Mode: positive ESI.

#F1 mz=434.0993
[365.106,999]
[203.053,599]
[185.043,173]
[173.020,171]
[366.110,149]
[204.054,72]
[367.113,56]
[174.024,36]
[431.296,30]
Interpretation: Tentative composition C19H20ClF3NO5+. tR 761 s.

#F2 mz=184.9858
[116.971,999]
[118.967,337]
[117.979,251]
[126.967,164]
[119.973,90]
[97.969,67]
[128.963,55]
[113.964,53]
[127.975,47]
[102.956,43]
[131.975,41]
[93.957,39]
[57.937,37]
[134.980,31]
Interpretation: Reads as inorganic or metal-containing ion. tR 794 s.

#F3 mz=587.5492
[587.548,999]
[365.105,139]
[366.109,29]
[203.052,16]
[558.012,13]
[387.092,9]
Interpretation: Composition C36H72N2NaO2+; not identified further. This ion alone may not settle the call. tR 784 s.

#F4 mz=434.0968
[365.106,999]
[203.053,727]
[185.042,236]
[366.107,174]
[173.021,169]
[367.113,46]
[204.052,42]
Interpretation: Tentative composition C19H20ClF3NO5+. tR 774 s.

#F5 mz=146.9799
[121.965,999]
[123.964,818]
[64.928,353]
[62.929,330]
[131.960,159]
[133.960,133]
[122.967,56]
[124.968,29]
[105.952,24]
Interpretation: Reads as inorganic or metal-containing ion. tR 787 s.

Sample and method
Source given for the study: food metagenome
MS platform: maXis
Food category: food_source_plant
Setting: solid material, frozen
Extract: ethanol-water (19:1)
Material: mangosteen
Method: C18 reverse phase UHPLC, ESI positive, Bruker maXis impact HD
Title: GFOP - Food - Beverage - Data set 1
Tags: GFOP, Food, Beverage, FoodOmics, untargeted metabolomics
